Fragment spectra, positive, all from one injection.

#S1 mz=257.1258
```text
81.045;13 (C4H5N2+ (C7H8N6 lost))
122.071;100 (C6H8N3+ (C5H5N5 lost))
136.062;83 (C5H6N5+ (C6H7N3 lost))
257.126;28 (C11H13N8+ (precursor))
```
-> Ion formula probably C11H13N8+. Retention 0.4 min.
Possible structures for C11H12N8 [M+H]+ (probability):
Cc1ncc(CNc2ncnc3nc[nH]c23)c(N)n1 (in silico): 0.10
none of these: 0.90

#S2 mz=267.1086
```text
51.935;4
124.087;13 (C6H10N3+ (C5H5NO4 lost))
127.906;5
138.071;5
153.040;100 (C5H5N4O2+ (C6H10O2 lost))
168.132;6
267.106;24 (C11H15N4O4+ (precursor))
```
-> Ion C11H15N4O4+, likely [M+H]+ of C11H14N4O4; structure open. Retention 0.5 min.

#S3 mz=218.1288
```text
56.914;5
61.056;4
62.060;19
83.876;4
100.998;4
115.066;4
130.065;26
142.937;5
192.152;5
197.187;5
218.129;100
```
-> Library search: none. Formula candidates: C12H16N3O+, score 0.22. Fragments with one fitting formula: 130.065 C9H8N+. Retention 1.3 min.

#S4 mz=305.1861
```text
68.050;8 (C4H6N+)
77.083;2
81.070;6 (C6H9+)
97.065;4 (C6H9O+)
106.092;3
124.075;12 (C7H10NO+ (C10H15NO2 lost))
142.086;38 (C7H12NO2+ (C10H13NO lost))
164.070;14 (C9H10NO2+ (C8H15NO lost))
169.981;3
170.795;3
211.872;3
263.137;3
305.185;100 (C17H25N2O3+ (precursor))
```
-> Ion formula probably C17H25N2O3+. Retention 2.6 min.

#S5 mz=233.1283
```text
72.985;2
118.065;4 (C8H8N+ (C5H9NO2 lost))
129.070;5 (C10H9+ (C3H8N2O2 lost))
130.065;91 (C9H8N+ (C4H9NO2 lost))
132.080;5 (C9H10N+ (C4H7NO2 lost))
156.081;100 (C11H10N+ (C2H7NO2 lost))
172.075;4
173.107;3
174.057;2
174.091;33 (C11H12NO+ (C2H5NO lost))
215.118;7 (C13H15N2O+ (H2O lost))
233.130;4 (C13H17N2O2+ (precursor))
```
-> Tentatively N-acetyl-l-tryptophanol, CC(=O)NC(CO)Cc1c[nH]c2ccccc12 (C13H16N2O2, [M+H]+). Retention 2.8 min.
Possible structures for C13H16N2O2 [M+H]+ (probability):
N-acetyl-l-tryptophanol, CC(=O)NC(CO)Cc1c[nH]c2ccccc12: 0.62
none of these: 0.38

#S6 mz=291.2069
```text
57.070;2 (C4H9+)
58.066;2 (C3H8N+)
60.081;14 (C3H10N+)
67.055;2 (C5H7+)
84.081;12 (C5H10N+)
100.076;2 (C5H10NO+ (C12H17NO lost))
102.091;4 (C5H12NO+ (C12H15NO lost))
103.054;6 (C8H7+ (C9H20N2O2 lost))
105.070;3 (C8H9+ (C9H18N2O2 lost))
126.091;2 (C7H12NO+ (C10H15NO lost))
128.071;8 (C6H10NO2+ (C11H17N lost))
131.049;14 (C9H7O+ (C8H20N2O lost))
132.081;2 (C9H10N+ (C8H17NO2 lost))
148.075;8 (C9H10NO+ (C8H17NO lost))
190.123;5 (C12H16NO+ (C5H11NO lost))
204.138;9 (C13H18NO+ (C4H9NO lost))
232.133;9 (C14H18NO2+ (C3H9N lost))
291.206;100 (C17H27N2O2+ (precursor))
```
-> Ion formula probably C17H27N2O2+. Retention 3.1 min.

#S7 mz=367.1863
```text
135.062;5
148.112;8 (C10H14N+)
152.071;24 (C8H10NO2+)
166.087;6 (C9H12NO2+)
168.102;29 (C9H14NO2+ (C9H13NO4 lost))
194.081;100 (C10H12NO3+ (C8H15NO3 lost))
212.092;99 (C10H14NO4+ (C8H13NO2 lost))
257.128;16 (C15H17N2O2+ (C3H10O4 lost))
328.756;6
```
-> Ion formula probably C18H27N2O6+. Retention 3.1 min.

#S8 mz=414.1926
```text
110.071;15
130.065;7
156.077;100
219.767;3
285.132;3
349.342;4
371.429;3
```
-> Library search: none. Formula candidates: C24H24N5O2+, score 0.13. Fragments with one fitting formula: 156.077 C6H10N3O2+, 130.065 C9H8N+, 110.071 C5H8N3+. Retention 3.2 min.

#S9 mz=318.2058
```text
89.121;5
108.053;5
133.065;10 (C9H9O+ (C10H19NO2 lost))
134.068;7
191.034;19
192.037;39
272.063;6
282.120;9
300.058;14
300.196;100 (C19H26NO2+ (H2O lost))
318.207;92 (C19H28NO3+ (precursor))
```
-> Ion formula probably C19H28NO3+. Retention 3.3 min.

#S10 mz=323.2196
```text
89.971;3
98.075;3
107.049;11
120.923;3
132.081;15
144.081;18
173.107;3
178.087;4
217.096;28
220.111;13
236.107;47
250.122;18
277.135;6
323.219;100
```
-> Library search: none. No formula scored well. Fragments with one fitting formula: 173.107 C11H13N2+, 144.081 C10H10N+, 132.081 C9H10N+, 107.049 C7H7O+. Retention 3.4 min.

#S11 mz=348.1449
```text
60.045;13
107.050;7 (C7H7O+)
118.914;6
123.117;5 (C9H15+)
131.120;5
136.061;15
138.043;6
187.086;7
215.082;11
221.097;7
225.090;6 (C15H13O2+ (C3H9NO4 lost))
249.090;12
267.101;33 (C17H15O3+ (CH7NO3 lost))
295.096;100 (C18H15O4+ (2 H2O + NH3 lost))
313.107;7 (C18H17O5+ (H2O + NH3 lost))
323.304;7
330.124;14
343.245;6
```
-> Ion C18H22NO6+, likely [M+NH4]+ of C18H18O6; structure open. A better scan would help confirm this. Retention 3.5 min.
Possible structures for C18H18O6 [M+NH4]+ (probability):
O=C(O)CCc1ccc(O)c(-c2cc(CCC(=O)O)ccc2O)c1: 0.07
2,2-bis(3-hydroxyphenyl)hexanedioic acid, O=C(O)CCCC(C(=O)O)(c1cccc(O)c1)c1cccc(O)c1: 0.03
O=C(O)CCc1cccc(O)c1-c1c(O)cccc1CCC(=O)O (in silico): 0.03
none of these: 0.87

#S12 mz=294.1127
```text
67.055;2
107.049;54 (C7H7O+ (C11H9NO2 lost))
118.065;6 (C8H8N+ (C10H8O3 lost))
144.081;7 (C10H10N+ (C8H6O3 lost))
146.060;44 (C9H8NO+ (C9H8O2 lost))
188.070;100 (C11H10NO2+ (C7H6O lost))
200.071;3
294.112;23 (C18H16NO3+ (precursor))
```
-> Ion formula probably C18H16NO3+. Retention 3.5 min.

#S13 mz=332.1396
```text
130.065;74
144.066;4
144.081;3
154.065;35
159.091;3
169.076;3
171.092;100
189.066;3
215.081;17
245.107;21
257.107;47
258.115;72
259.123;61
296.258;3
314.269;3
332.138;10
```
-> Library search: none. Formula candidates: C20H18N3O2+, score 0.25. Neutral losses: C2H5NO2 to 257.107. Fragments with one fitting formula: 171.092 C11H11N2+, 130.065 C9H8N+. Retention 3.5 min.

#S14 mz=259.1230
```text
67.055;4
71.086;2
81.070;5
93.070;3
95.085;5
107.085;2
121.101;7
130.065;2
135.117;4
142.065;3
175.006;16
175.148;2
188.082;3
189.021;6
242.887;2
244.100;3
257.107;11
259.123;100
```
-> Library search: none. No formula scored well. Fragments with one fitting formula: 107.085 C8H11+, 95.085 C7H11+, 93.070 C7H9+, 81.070 C6H9+, 67.055 C5H7+. Retention 3.6 min.

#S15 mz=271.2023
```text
81.070;4 (C6H9+ (C8H18N2O3 lost))
93.070;3 (C7H9+ (C7H18N2O3 lost))
95.086;5 (C7H11+ (C7H16N2O3 lost))
131.085;4 (C10H11+ (C4H16N2O3 lost))
133.102;5
145.101;5 (C11H13+ (C3H14N2O3 lost))
147.116;4 (C11H15+ (C3H12N2O3 lost))
149.132;5 (C11H17+ (C3H10N2O3 lost))
159.116;6 (C12H15+ (C2H12N2O3 lost))
161.132;4 (C12H17+ (C2H10N2O3 lost))
168.138;5 (C10H18NO+ (C4H9NO2 lost))
197.131;4
200.164;9 (C11H22NO2+ (C3H5NO lost))
211.076;5
225.103;4
247.030;3
253.193;26
271.203;100 (C14H27N2O3+ (precursor))
```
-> Ion formula probably C14H27N2O3+. A better scan would help confirm this. Retention 3.7 min.
Possible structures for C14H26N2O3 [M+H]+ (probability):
6-(2-oxo-5-pentylimidazolidin-4-yl)hexanoic acid, CCCCCC1NC(=O)NC1CCCCCC(=O)O: 0.11
none of these: 0.89

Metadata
Source given for the study: environmental samples
MS platform: Q Exactive
Method: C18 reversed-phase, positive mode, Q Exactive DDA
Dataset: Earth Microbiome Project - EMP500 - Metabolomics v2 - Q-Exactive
